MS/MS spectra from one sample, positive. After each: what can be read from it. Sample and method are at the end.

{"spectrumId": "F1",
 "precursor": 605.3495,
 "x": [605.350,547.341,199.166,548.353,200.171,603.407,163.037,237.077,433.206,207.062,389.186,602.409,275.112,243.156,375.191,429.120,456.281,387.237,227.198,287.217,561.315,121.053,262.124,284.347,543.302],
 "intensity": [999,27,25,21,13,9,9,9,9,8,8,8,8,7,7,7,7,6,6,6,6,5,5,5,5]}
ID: The ion is C28H54NaO12+. A better scan would help confirm this. It comes off at 338 s.

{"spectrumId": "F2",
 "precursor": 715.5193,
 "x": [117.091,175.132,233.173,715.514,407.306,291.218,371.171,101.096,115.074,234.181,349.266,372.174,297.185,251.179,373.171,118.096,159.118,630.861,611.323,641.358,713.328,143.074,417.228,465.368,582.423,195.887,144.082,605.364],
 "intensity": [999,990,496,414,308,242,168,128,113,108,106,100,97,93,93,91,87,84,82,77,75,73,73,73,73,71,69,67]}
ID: Likely PPG (12), CC(O)COC(C)COC(C)COC(C)COC(C)COC(C)COC(C)COC(C)COC(C)COC(C)COC(C)COC(C)CO (C36H74O13, [M+H]+). Class: Organooxygen compounds. Estimated probability 0.75. It comes off at 331 s.
Ranked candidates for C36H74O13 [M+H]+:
- PPG (12), CC(O)COC(C)COC(C)COC(C)COC(C)COC(C)COC(C)COC(C)COC(C)COC(C)COC(C)COC(C)CO: 0.75
- not listed: 0.25
Assigned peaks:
- 101.096 C6H13O+
- 117.091 C6H13O2+
- 175.132 C9H19O3+
- 233.173 C12H25O4+
- 251.179 C19H23+
- 297.185 C20H25O2+
- 371.171 C18H27O8+
- 373.171 C14H29O11+
- 715.514 precursor

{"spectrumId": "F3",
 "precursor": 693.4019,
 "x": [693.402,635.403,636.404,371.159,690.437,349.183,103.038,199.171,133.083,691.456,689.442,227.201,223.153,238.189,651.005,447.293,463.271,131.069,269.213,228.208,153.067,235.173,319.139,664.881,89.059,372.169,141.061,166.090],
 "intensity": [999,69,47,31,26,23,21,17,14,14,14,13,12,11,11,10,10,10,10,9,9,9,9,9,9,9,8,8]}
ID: Best ion formula, uncertain: C32H62NaO14+. This ion alone may not settle the call. It comes off at 338 s.

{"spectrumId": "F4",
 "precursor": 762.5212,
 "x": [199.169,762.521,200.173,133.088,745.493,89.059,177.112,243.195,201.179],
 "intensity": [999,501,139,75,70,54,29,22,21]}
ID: Likely CCCCCCCCCC(=O)OCCOCCOCCOCCOCCOCCOCCOCCOCCOCCOCCOCCOCCO (C36H72O15, [M+NH4]+). Class: Fatty Acyls. Estimated probability 0.73. It comes off at 337 s.
Ranked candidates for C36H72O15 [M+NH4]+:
- CCCCCCCCCC(=O)OCCOCCOCCOCCOCCOCCOCCOCCOCCOCCOCCOCCOCCO: 0.73
- not listed: 0.27
Assigned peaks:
- 89.059 C4H9O2+
- 199.169 C12H23O2+
- 745.493 C36H73O15+ loss of NH3
- 762.521 precursor

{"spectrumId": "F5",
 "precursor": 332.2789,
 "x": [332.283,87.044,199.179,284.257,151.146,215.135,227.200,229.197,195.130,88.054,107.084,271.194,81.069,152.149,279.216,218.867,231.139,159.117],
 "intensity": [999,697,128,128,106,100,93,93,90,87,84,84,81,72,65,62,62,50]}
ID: Candidate ion formulas, none certain: C18H38NO4+, score 0.22. Fragments with one fitting formula: 87.044 C4H7O2+. It comes off at 340 s.

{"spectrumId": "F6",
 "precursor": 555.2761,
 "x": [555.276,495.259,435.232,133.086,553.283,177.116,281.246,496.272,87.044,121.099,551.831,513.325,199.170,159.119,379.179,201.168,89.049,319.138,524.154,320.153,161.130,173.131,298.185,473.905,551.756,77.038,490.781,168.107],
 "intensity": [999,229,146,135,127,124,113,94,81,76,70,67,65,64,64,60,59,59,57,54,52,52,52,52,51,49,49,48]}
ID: Best ion formula, uncertain: C26H44NaO11+. A better scan would help confirm this. It comes off at 345 s.

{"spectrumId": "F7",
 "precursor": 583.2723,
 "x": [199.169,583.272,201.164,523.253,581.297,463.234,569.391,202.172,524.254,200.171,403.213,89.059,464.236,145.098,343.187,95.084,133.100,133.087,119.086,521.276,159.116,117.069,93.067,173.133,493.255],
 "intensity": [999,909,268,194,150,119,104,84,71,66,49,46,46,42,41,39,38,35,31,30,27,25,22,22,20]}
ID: Best ion formula, uncertain: C27H44NaO12+. Estimated probability 0.58. It comes off at 334 s.
Assigned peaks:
- 89.059 C4H9O2+
- 199.169 C12H23O2+
- 201.164 C15H21+
- 343.187 C19H28NaO4+
- 463.234 C25H35O8+ loss of C2H9NaO4
- 583.272 precursor

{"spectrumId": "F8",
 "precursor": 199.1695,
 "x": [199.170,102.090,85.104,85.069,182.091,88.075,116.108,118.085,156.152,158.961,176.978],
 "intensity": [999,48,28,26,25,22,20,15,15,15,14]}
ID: The ion is C12H23O2+. A better scan would help confirm this. It comes off at 333 s.

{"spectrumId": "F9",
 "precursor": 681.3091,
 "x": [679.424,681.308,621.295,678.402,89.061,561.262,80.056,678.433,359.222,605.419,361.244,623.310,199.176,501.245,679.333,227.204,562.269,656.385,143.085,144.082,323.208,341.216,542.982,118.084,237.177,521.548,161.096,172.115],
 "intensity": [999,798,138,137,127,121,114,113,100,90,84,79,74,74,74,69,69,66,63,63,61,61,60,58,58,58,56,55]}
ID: Best ion formula, uncertain: C32H50NaO14+. It comes off at 340 s.

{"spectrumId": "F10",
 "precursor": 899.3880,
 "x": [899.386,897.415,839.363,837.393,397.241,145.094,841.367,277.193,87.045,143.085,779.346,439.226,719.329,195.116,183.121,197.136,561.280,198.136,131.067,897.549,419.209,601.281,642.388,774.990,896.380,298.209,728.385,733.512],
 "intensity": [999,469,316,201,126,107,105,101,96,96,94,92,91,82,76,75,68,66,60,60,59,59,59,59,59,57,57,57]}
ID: Best ion formula, uncertain: C41H64NaO20+. Estimated probability 0.59. It comes off at 341 s.
Assigned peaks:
- 87.045 C4H7O2+
- 143.085 C11H11+
- 195.116 C15H15+
- 397.241 C18H37O9+
- 419.209 C16H35O12+
- 728.385 C33H60O17+•
- 839.363 C39H60NaO18+ loss of C2H4O2
- 899.386 precursor

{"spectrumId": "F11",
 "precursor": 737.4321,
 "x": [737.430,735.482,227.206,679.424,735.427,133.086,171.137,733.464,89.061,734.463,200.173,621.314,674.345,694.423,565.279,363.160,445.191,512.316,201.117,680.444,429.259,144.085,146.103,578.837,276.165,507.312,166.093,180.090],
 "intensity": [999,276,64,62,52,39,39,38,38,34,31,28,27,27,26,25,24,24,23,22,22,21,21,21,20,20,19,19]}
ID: Best ion formula, uncertain: C34H66NaO15+. This ion alone may not settle the call. It comes off at 339 s.

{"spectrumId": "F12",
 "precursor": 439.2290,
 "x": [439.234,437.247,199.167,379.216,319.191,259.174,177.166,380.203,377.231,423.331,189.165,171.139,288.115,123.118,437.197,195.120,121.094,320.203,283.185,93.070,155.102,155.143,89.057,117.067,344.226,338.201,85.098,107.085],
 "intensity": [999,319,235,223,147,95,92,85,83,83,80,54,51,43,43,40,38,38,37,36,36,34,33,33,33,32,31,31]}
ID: Fragments with one fitting formula: 171.139 C10H19O2+, 107.085 C8H11+, 93.070 C7H9+. It comes off at 339 s.

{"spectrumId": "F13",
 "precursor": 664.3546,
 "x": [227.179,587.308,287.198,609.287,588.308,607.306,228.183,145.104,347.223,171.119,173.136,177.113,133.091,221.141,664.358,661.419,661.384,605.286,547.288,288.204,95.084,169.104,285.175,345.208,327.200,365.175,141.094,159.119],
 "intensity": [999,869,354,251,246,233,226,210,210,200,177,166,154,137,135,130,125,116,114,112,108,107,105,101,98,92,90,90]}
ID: Best ion formula, uncertain: C31H54NO14+. This ion alone may not settle the call. Estimated probability 0.79. It comes off at 344 s.
Assigned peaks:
- 221.141 C13H19NO2+•
- 227.179 C17H23+
- 287.198 C19H27O2+
- 327.200 C14H31O8+
- 345.208 C24H27NO+•
- 347.223 C21H31O4+
- 365.175 C23H25O4+
- 547.288 C30H43O9+ loss of CH11NO5
- 587.308 C29H47O12+ loss of C2H7NO2
- 664.358 precursor

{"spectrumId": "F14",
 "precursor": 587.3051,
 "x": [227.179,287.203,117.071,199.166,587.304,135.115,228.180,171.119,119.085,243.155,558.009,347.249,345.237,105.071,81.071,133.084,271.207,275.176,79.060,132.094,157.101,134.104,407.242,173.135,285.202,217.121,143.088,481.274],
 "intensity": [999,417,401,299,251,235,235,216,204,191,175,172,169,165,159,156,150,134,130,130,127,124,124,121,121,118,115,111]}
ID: Best ion formula, uncertain: C29H47O12+. A better scan would help confirm this. It comes off at 344 s.

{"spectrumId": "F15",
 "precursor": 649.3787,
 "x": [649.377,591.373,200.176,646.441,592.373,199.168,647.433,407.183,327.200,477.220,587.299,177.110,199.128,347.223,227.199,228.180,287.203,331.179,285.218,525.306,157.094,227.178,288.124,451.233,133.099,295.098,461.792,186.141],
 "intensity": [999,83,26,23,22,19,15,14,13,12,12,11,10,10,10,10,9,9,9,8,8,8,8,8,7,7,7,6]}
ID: Best ion formula, uncertain: C30H58NaO13+. A better scan would help confirm this. Estimated probability 0.77. It comes off at 338 s.
Assigned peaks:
- 199.168 C12H23O2+
- 227.178 C17H23+
- 227.199 C14H27O2+
- 295.098 C9H20NaO9+
- 327.200 C14H31O8+
- 347.223 C21H31O4+
- 525.306 C28H45O9+ loss of C2H13NaO4
- 649.377 precursor

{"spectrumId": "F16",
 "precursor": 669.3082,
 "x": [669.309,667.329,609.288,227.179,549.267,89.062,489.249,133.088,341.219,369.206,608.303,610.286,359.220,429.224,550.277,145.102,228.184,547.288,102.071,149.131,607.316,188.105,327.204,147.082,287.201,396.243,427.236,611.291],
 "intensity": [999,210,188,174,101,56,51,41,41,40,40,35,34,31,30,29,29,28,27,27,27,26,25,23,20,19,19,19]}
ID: Best ion formula, uncertain: C31H50NaO14+. Estimated probability 0.71. It comes off at 342 s.
Assigned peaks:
- 149.131 C11H17+
- 227.179 C17H23+
- 287.201 C19H27O2+
- 429.224 C23H34NaO6+
- 669.309 precursor

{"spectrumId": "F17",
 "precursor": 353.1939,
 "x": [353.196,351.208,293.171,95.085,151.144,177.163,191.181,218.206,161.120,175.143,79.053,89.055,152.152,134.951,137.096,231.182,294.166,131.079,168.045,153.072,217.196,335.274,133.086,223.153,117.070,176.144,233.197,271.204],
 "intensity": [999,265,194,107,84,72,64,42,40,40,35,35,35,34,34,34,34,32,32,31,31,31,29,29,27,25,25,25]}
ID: Losses from the precursor: C2H4O2 to 293.171. Fragments with one fitting formula: 117.070 C9H9+, 95.085 C7H11+. It comes off at 345 s.

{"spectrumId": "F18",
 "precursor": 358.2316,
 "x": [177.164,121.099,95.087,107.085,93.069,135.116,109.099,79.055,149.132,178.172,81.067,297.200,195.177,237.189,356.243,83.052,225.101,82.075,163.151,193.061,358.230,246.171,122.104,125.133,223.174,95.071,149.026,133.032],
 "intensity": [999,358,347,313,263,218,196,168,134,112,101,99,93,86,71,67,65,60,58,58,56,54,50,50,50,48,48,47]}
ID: Fragments with one fitting formula: 149.132 C11H17+, 135.116 C10H15+, 125.133 C9H17+, 107.085 C8H11+, 93.069 C7H9+. It comes off at 341 s.

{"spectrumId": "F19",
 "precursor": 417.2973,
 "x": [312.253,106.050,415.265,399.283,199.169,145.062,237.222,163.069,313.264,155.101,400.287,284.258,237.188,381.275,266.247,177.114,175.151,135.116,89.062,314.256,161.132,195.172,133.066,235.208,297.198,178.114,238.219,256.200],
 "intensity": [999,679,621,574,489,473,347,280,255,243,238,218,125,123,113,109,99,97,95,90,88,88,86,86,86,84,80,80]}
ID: C21H41N2O6+; most likely C21H40N2O6 as [M+H]+. No structure assigned. Estimated probability 0.84. It comes off at 338 s.
Ranked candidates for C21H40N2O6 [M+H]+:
- CCCCCCCCCCCCCC(O)CC(=O)NCC(=O)NC(CO)C(=O)O (in silico): 0.17
- CC(C)CCCCCCCCCCC(O)CC(=O)NCC(=O)NC(CO)C(=O)O (in silico): 0.04
- not listed: 0.79
Assigned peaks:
- 106.050 C3H8NO3+
- 135.116 C10H15+
- 161.132 C12H17+
- 199.169 C12H23O2+
- 237.222 C16H29O+ loss of C5H12N2O5
- 266.247 C17H32NO+ loss of C4H9NO5
- 284.258 C17H34NO2+ loss of C4H7NO4
- 312.253 C18H34NO3+ loss of C3H7NO3
- 381.275 C21H37N2O4+ loss of 2 H2O
- 399.283 C21H39N2O5+ loss of H2O

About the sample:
Sample origin: Homo sapiens
Mass spectrometer: maXis
Study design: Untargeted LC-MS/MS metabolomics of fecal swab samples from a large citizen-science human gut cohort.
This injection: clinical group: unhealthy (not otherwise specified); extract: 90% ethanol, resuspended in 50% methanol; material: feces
Dataset: AmericanGut3K dataset
